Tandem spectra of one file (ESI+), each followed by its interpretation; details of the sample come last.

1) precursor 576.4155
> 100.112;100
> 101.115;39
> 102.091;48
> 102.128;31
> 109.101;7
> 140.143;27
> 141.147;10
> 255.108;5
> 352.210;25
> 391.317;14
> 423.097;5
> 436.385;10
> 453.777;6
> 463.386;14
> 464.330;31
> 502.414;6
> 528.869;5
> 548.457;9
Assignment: Small ions: 140.143 C9H18N+, 109.101 C8H13+, 102.128 C6H16N+, 102.091 C5H12NO+, 100.112 C6H14N+. RT 19.4 min.

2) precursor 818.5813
> 133.086;10 "C6H13O3+"
> 255.232;100 "C16H31O2+"
Assignment: [M+NH4]+ of C40H80O15; probably CCCCCCCCCCCCCC(=O)OCCOCCOCCOCCOCCOCCOCCOCCOCCOCCOCCOCCOCCO or a near isomer. Likely class: Fatty Acyls. RT 19.4 min.
Structure candidates for C40H80O15 [M+NH4]+, most likely first: 77% CCCCCCCCCCCCCC(=O)OCCOCCOCCOCCOCCOCCOCCOCCOCCOCCOCCOCCOCCO; 23% none of these

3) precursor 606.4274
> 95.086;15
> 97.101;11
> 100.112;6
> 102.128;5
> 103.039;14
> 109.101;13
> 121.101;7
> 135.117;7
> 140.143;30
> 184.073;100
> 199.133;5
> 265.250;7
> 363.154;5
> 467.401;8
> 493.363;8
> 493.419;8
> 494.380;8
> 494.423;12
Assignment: Small ions: 140.143 C9H18N+, 135.117 C10H15+, 121.101 C9H13+, 109.101 C8H13+, 103.039 C4H7O3+, 102.128 C6H16N+, 100.112 C6H14N+, 97.101 C7H13+, 95.086 C7H11+. RT 19.5 min.

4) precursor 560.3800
> 103.039;100 "C4H7O3+"
> 121.065;10 "C8H9O+"
> 133.086;8 "C6H13O3+"
> 147.065;9 "C6H11O4+"
> 147.080;3
> 165.091;20 "C10H13O2+"
> 191.092;3
> 209.117;9 "C12H17O3+"
> 235.118;9 "C10H19O6+"
> 247.206;11 "C17H27O+"
> 291.232;26 "C19H31O2+"
> 305.247;2
> 335.258;3
> 417.212;6 "C20H33O9+ (loss of C9H21N)"
> 560.381;7 "precursor"
Assignment: [M+NH4]+ of C29H50O9; a weak lead is CCCCCCCCCc1ccc(OCCOCCOCCOCCOCCOCCOCC(=O)O)cc1 or something close to it. RT 19.6 min.
Structure candidates for C29H50O9 [M+NH4]+, most likely first: 20% CCCCCCCCCc1ccc(OCCOCCOCCOCCOCCOCCOCC(=O)O)cc1; 6% CCC(C)CCC(CC)c1ccc(OCCOCCOCCOCCOCCOCCOCC(=O)O)cc1; 74% none of these

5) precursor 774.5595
> 133.086;12 "C6H13O3+"
> 177.112;2
> 255.232;100 "C16H31O2+"
Assignment: [M+NH4]+ of C38H76O14; a weak lead is CCCCCCCCCCCCCC(=O)OCCOCCOCCOCCOCCOCCOCCOCCOCCOCCOCCOCCO or something close to it. RT 19.6 min.
Structure candidates for C38H76O14 [M+NH4]+, most likely first: 51% CCCCCCCCCCCCCC(=O)OCCOCCOCCOCCOCCOCCOCCOCCOCCOCCOCCOCCO; 49% none of these

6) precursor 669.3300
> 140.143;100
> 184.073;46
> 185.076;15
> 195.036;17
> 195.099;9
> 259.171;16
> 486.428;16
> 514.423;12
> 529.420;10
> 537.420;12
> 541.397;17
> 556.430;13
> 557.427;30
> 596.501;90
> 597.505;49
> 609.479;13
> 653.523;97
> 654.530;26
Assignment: Small ions: 140.143 C9H18N+. RT 19.7 min.

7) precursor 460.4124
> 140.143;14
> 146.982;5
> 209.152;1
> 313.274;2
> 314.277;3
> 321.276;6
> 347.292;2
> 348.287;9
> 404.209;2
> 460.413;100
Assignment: Best ion formula, uncertain: C30H54NO2+. This scan alone may not settle the call. RT 20.0 min.

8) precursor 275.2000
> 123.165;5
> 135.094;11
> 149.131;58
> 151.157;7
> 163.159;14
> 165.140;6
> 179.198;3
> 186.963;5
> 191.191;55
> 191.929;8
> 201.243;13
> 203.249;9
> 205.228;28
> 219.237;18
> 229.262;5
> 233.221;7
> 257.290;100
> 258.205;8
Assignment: The ion is C18H27O2+. This scan alone may not settle the call. Much of the strong signal is not assigned to this ion. RT 20.0 min.

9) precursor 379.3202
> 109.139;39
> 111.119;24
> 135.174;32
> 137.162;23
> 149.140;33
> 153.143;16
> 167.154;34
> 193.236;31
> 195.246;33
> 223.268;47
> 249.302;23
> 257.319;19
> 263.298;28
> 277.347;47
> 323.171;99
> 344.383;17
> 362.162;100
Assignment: Best ion formula, uncertain: C24H43O3+. This scan alone may not settle the call. Much of the strong signal is not assigned to this ion. RT 20.0 min.

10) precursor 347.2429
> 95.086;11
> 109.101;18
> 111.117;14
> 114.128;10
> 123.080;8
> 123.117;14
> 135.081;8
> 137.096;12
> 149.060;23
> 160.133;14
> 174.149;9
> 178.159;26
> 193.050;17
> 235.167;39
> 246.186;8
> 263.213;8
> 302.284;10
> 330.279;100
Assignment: Small ions: 160.133 C8H18NO2+, 137.096 C9H13O+, 135.081 C9H11O+, 123.117 C9H15+, 123.080 C8H11O+, 114.128 C7H16N+, 111.117 C8H15+, 109.101 C8H13+, 95.086 C7H11+. RT 20.2 min.

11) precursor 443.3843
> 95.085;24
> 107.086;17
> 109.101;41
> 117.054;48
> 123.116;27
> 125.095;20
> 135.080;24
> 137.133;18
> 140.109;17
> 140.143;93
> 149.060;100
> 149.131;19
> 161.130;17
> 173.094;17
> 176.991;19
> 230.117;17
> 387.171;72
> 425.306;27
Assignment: Small ions: 140.143 C9H18N+, 137.133 C10H17+, 123.116 C9H15+, 117.054 C5H9O3+, 109.101 C8H13+, 107.086 C8H11+, 95.085 C7H11+. RT 20.2 min.

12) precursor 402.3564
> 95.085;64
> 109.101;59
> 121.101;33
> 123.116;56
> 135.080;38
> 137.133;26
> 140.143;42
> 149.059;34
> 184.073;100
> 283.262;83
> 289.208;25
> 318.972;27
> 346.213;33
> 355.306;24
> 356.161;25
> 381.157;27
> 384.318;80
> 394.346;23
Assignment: Small ions: 140.143 C9H18N+, 135.080 C9H11O+, 123.116 C9H15+, 121.101 C9H13+, 109.101 C8H13+, 95.085 C7H11+. RT 20.2 min.

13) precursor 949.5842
> 251.046;4
> 307.109;21 "C16H20O4P+"
> 363.172;100
> 419.234;32
> 475.298;4
Assignment: Best ion formula, uncertain: C56H87O8P2+. RT 20.3 min.
Structure candidates for C28H43O4P [2M+H]+, most likely first: 30% bis(2,4-ditert-butylphenyl) hydrogen phosphate, CC(C)(C)c1ccc(OP(=O)(O)Oc2ccc(C(C)(C)C)cc2C(C)(C)C)c(C(C)(C)C)c1; 6% bis(2,6-ditert-butylphenyl) hydrogen phosphate, CC(C)(C)c1cccc(C(C)(C)C)c1OP(=O)(O)Oc1c(C(C)(C)C)cccc1C(C)(C)C; 3% bis(2,3-ditert-butylphenyl) hydrogen phosphate, CC(C)(C)c1cccc(OP(=O)(O)Oc2cccc(C(C)(C)C)c2C(C)(C)C)c1C(C)(C)C; 61% none of these

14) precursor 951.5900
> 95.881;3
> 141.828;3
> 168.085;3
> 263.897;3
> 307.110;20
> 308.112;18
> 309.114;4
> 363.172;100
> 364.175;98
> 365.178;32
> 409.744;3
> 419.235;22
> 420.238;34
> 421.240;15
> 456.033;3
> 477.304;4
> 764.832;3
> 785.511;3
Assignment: Best ion formula, uncertain: C56H87O8P2+. What was isolated is the M+2 isotope of that ion. RT 20.3 min.

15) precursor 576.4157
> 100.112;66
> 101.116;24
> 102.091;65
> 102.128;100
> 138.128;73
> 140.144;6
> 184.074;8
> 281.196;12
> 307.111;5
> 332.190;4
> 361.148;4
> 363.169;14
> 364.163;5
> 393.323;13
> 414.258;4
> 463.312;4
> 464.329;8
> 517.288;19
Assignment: Small ions: 140.144 C9H18N+, 138.128 C9H16N+, 102.128 C6H16N+, 102.091 C5H12NO+, 100.112 C6H14N+. RT 20.4 min.

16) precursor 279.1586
> 95.086;6 "C7H11+ (loss of C9H12O4)"
> 97.101;3
> 107.086;2
> 109.101;5 "C8H13+ (loss of C8H10O4)"
> 121.101;4 "C9H13+ (loss of C7H10O4)"
> 123.117;5 "C9H15+ (loss of C7H8O4)"
> 137.133;4
> 140.144;4
> 149.023;100 "C8H5O3+ (loss of C8H18O)"
> 149.133;3
> 151.112;4 "C10H15O+ (loss of C6H8O3)"
> 163.148;2
> 177.164;2
> 195.139;3
> 205.196;2
> 214.169;5
> 261.222;9
> 261.258;2
Assignment: Likely formula C16H22O4 ([M+H]+, ion C16H23O4+). Likely class: Benzene and substituted derivatives. RT 20.5 min.
Structure candidates for C16H22O4 [M+H]+, most likely first: 30% Dibutyl phthalate, CCCCOC(=O)c1ccccc1C(=O)OCCCC; 7% Diisobutyl phthalate, CC(C)COC(=O)c1ccccc1C(=O)OCC(C)C; 5% MEHP, CCCCC(CC)COC(=O)c1ccccc1C(=O)O; 58% none of these

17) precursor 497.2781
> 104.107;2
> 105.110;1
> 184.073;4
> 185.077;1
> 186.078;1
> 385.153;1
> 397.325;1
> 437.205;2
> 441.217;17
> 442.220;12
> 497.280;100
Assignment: The ion is C28H43NaO4P+. Another ion of the same compound would help confirm this. RT 20.5 min.

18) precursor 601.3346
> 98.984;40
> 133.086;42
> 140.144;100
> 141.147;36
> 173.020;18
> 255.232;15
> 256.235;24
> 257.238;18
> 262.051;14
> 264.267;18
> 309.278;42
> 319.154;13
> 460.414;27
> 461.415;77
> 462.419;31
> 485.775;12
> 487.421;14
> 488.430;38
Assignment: Small ions: 140.144 C9H18N+, 133.086 C6H13O3+. RT 20.6 min.

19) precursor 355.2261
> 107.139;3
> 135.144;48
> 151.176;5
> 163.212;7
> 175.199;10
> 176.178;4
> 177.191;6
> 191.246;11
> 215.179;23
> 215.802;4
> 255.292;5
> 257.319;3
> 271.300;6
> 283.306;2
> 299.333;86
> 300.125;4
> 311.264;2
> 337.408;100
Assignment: The ion is C23H31O3+. This scan alone may not settle the call. Much of the strong signal is not assigned to this ion. RT 20.6 min.

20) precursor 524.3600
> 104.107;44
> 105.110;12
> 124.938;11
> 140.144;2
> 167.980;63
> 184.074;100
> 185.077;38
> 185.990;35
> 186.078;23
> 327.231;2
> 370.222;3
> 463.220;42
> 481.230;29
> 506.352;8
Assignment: Best ion formula, uncertain: C26H53NO7P+. What was isolated is the M+2 isotope of that ion. RT 20.6 min.

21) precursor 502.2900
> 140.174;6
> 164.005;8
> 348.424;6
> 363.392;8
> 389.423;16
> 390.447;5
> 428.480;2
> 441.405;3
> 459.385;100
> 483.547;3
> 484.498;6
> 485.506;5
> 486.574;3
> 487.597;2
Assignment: The ion is C23H46NNaO7P+. This scan alone may not settle the call. Much of the strong signal is not assigned to this ion. RT 20.7 min.

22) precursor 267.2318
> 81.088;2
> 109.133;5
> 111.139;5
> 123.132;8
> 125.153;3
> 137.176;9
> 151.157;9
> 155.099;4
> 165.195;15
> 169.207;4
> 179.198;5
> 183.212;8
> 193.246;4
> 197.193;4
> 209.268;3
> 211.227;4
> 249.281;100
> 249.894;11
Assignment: The ion is C17H31O2+. This scan alone may not settle the call. Much of the strong signal is not assigned to this ion. RT 20.7 min.

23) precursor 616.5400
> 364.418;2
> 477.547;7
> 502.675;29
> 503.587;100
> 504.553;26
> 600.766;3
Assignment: Reads as inorganic or metal-containing ion. RT 20.8 min.

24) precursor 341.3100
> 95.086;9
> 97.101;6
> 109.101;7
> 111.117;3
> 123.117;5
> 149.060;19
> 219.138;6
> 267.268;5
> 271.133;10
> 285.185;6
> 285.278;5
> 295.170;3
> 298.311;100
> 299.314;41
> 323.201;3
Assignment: Small ions: 123.117 C9H15+, 109.101 C8H13+, 97.101 C7H13+, 95.086 C7H11+. RT 20.9 min.

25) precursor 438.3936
> 95.086;5 "C7H11+"
> 109.101;12 "C8H13+"
> 111.117;7 "C8H15+"
> 116.107;8
> 123.117;15 "C9H15+"
> 135.117;8 "C10H15+"
> 149.060;6 "C9H9O2+"
> 179.179;5 "C13H23+"
> 203.179;10 "C15H23+"
> 205.196;5 "C15H25+"
> 257.225;7
> 259.206;5
> 259.244;6
> 273.221;18
> 285.257;11
> 367.336;64 "C27H43+ (loss of H9NO3)"
> 385.346;100 "C27H45O+ (loss of 2 H2O + NH3)"
> 420.388;5
Assignment: Likely formula C27H48O3 ([M+NH4]+, ion C27H52NO3+). Likely class: Steroids and steroid derivatives. RT 21.0 min.
Structure candidates for C27H48O3 [M+NH4]+, most likely first: 7% Cholestane-3,5,6-triol, CC(C)CCCC(C)C1CCC2C3CC(O)C4(O)CC(O)CCC4(C)C3CCC12C; 4% 5beta-Cholestane-3beta,7alpha,25-triol, CC(CCCC(C)(C)O)C1CCC2C3C(O)CC4CC(O)CCC4(C)C3CCC12C; 4% 5beta-cholestane-3alpha,7alpha,12alpha-triol, CC(C)CCCC(C)C1CCC2C3C(O)CC4CC(O)CCC4(C)C3CC(O)C12C; 85% none of these

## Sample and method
Species: Homo sapiens
Mass spectrometer: LTQ Orbitrap Velos
Treatment: icMERS-CoV infection
Method: lipidomics LC-MS/MS positive mode, HSS T3 column, LTQ Orbitrap Velos
Time: 12 h
Material: primary human airway epithelial cells
Project: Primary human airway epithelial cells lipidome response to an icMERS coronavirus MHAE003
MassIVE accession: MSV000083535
